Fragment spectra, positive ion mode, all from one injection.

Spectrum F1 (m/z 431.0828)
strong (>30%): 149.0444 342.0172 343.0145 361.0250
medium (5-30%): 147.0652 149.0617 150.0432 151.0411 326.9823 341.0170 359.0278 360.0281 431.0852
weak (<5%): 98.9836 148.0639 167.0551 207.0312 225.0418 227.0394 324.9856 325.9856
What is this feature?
Likely metal adduct ion. Estimated probability 0.54. Retention time: 50.8 min.

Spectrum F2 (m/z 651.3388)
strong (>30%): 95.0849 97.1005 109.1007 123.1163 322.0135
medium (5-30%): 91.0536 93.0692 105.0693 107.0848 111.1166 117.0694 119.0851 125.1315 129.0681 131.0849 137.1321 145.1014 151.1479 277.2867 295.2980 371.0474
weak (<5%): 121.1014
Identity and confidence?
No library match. Tentative formulas, best first: C40H47N2O6+ (91% of fragment height). Low-mass fragments fit 151.1479 C11H19+, 145.1014 C11H13+, 137.1321 C10H17+, 131.0849 C10H11+, 125.1315 C9H17+, 123.1163 C9H15+, 119.0851 C9H11+, 117.0694 C9H9+, 111.1166 C8H15+, 109.1007 C8H13+, 107.0848 C8H11+, 105.0693 C8H9+, 97.1005 C7H13+, 95.0849 C7H11+, 93.0692 C7H9+, 91.0536 C7H7+. Retention time: 51.8 min.

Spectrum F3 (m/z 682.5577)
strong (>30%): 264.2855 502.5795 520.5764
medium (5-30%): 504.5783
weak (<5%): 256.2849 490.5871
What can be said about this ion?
Ion formula C40H76NO7+; adduct and structure open. This scan alone may not settle the call. Some main peaks are unassigned, so the spectrum may be mixed. Retention time: 52.4 min.

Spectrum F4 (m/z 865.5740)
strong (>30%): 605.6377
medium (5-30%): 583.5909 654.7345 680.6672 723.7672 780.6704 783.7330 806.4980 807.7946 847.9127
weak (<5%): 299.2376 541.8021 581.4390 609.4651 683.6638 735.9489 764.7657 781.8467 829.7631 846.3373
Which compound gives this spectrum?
Best ion formula, uncertain: C45H86O13P+. This ion alone may not settle the call. Some main peaks are unassigned, so the spectrum may be mixed. Retention time: 53.1 min.

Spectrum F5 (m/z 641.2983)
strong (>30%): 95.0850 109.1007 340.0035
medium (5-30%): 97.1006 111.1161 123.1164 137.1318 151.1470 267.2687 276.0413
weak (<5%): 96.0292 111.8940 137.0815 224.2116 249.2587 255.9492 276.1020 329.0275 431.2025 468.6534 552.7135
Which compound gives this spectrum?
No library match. Formula: undetermined. Low-mass fragments fit 151.1470 C11H19+, 137.1318 C10H17+, 123.1164 C9H15+, 111.1161 C8H15+, 109.1007 C8H13+, 97.1006 C7H13+, 95.0850 C7H11+. Retention time: 53.1 min.

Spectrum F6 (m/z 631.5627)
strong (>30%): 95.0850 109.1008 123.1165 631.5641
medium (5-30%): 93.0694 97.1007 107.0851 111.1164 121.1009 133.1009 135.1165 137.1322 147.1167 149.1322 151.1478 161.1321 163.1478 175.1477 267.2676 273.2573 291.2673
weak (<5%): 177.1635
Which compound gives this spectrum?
Best ion formula, uncertain: C41H75O4+. Retention time: 53.5 min.
Assigned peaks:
- 93.0694: C7H9+
- 95.0850: C7H11+
- 97.1007: C7H13+
- 107.0851: C8H11+
- 109.1008: C8H13+
- 111.1164: C8H15+
- 121.1009: C9H13+
- 123.1165: C9H15+
- 133.1009: C10H13+
- 135.1165: C10H15+
- 137.1322: C10H17+
- 147.1167: C11H15+
- 149.1322: C11H17+
- 151.1478: C11H19+
- 161.1321: C12H17+
- 163.1478: C12H19+
- 175.1477: C13H19+
- 177.1635: C13H21+
- 267.2676: C18H35O+
- 273.2573: C20H33+
- 291.2673: C20H35O+
- 631.5641: C41H75O4+ (precursor)

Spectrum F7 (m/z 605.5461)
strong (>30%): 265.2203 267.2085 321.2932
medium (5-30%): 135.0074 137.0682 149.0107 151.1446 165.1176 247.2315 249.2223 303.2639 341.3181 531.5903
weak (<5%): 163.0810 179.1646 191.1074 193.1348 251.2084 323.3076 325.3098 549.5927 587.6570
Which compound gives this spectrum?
Best ion formula, uncertain: C39H73O4+. Retention time: 53.7 min.

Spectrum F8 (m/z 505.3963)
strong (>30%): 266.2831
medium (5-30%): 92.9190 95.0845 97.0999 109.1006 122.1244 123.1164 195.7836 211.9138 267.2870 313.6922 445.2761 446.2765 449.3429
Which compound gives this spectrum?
Best ion formula, uncertain: C30H53N2O4+. This scan alone may not settle the call. Estimated probability 0.73. Retention time: 53.8 min.
Assigned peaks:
- 95.0845: C7H11+
- 109.1006: C8H13+
- 123.1164: C9H15+
- 266.2831: C18H36N+

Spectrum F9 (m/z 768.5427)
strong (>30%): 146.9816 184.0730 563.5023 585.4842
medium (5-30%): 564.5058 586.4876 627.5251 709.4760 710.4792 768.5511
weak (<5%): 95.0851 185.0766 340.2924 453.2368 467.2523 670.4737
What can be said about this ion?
Best ion formula, uncertain: C41H80NNaO8P+. Likely class: Glycerophospholipids. Estimated probability 0.74. Retention time: 53.9 min.
Assigned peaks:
- 146.9816: C2H5NaO4P+
- 563.5023: C36H67O4+
- 709.4760: C38H71NaO8P+
- 768.5511: C41H80NNaO8P+ (precursor)

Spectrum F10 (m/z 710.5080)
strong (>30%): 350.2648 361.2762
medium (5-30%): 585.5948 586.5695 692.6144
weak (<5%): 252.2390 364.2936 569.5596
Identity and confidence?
Ion formula C40H73NO7P+; adduct and structure open. This scan alone may not settle the call. Retention time: 54.0 min.

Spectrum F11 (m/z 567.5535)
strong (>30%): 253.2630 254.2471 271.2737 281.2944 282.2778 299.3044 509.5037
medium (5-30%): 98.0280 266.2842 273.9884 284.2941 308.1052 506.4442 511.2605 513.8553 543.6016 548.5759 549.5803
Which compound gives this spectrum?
Likely inorganic or metal-containing ion. This scan alone may not settle the call. Estimated probability 0.78. Retention time: 54.4 min.

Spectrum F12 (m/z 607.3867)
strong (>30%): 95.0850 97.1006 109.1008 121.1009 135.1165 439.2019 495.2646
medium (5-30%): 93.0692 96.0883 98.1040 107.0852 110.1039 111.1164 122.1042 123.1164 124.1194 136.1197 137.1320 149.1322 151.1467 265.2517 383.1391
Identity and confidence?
Ion C38H56O4P+, likely [M+H]+ of C38H55O4P; structure open. This scan alone may not settle the call. Estimated probability 0.79. Retention time: 54.5 min.
Assigned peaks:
- 93.0692: C7H9+
- 95.0850: C7H11+
- 97.1006: C7H13+
- 107.0852: C8H11+
- 109.1008: C8H13+
- 111.1164: C8H15+
- 121.1009: C9H13+
- 123.1164: C9H15+
- 135.1165: C10H15+
- 137.1320: C10H17+
- 149.1322: C11H17+
- 151.1467: C11H19+
- 265.2517: C18H33O+
- 383.1391: C22H24O4P+
- 439.2019: C26H32O4P+
- 495.2646: C30H40O4P+
Ranked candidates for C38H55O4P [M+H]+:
- CC(C)(C)c1ccc(OP(=O)(Oc2ccc(C(C)(C)C)cc2C(C)(C)C)Oc2ccc(C(C)(C)C)cc2C(C)(C)C)cc1 (in silico), p=0.11
- (2-tert-butylphenyl) bis(2,4-ditert-butylphenyl) phosphate, CC(C)(C)c1ccc(OP(=O)(Oc2ccccc2C(C)(C)C)Oc2ccc(C(C)(C)C)cc2C(C)(C)C)c(C(C)(C)C)c1, p=0.03
- other, p=0.86

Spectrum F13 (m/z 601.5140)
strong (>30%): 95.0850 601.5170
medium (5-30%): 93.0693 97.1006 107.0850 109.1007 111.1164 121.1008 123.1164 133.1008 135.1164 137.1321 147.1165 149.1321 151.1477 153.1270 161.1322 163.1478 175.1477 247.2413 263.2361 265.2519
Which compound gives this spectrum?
Ion C39H69O4+, likely [M+H-H2O]+ of C39H70O5; structure open. Estimated probability 0.84. Retention time: 54.5 min.
Assigned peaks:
- 93.0693: C7H9+
- 95.0850: C7H11+
- 97.1006: C7H13+
- 107.0850: C8H11+
- 109.1007: C8H13+
- 111.1164: C8H15+
- 121.1008: C9H13+
- 123.1164: C9H15+
- 133.1008: C10H13+
- 135.1164: C10H15+
- 137.1321: C10H17+
- 147.1165: C11H15+
- 149.1321: C11H17+
- 151.1477: C11H19+
- 153.1270: C10H17O+
- 161.1322: C12H17+
- 163.1478: C12H19+
- 175.1477: C13H19+
- 247.2413: C18H31+
- 263.2361: C18H31O+
- 265.2519: C18H33O+
- 601.5170: C39H69O4+ (precursor)

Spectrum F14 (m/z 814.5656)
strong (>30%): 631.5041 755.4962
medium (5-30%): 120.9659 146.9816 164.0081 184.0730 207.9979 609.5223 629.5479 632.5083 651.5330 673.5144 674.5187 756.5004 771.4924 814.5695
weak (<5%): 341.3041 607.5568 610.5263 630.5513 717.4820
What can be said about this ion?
Ion C46H82NNaO7P+, likely [M+Na]+ of C46H82NO7P; structure open. Likely class: Glycerophospholipids. This scan alone may not settle the call. Estimated probability 0.74. Retention time: 54.5 min.
Assigned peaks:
- 146.9816: C2H5NaO4P+
- 164.0081: C2H8NNaO4P+
- 207.9979: C3H8NNaO6P+
- 755.4962: C43H73NaO7P+
- 814.5695: C46H82NNaO7P+ (precursor)

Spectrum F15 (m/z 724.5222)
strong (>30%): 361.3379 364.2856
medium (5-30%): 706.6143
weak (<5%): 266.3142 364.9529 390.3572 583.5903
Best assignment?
Best ion formula, uncertain: C41H75NO7P+. This scan alone may not settle the call. Retention time: 55.1 min.

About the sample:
Organism: Homo sapiens
MS platform: LTQ Orbitrap Velos
Treatment: MERS-CoV delta16 mutant infection
Material: Calu-3 2B4 cells
Time: 7 hours
Method: lipidomics, positive mode
Project: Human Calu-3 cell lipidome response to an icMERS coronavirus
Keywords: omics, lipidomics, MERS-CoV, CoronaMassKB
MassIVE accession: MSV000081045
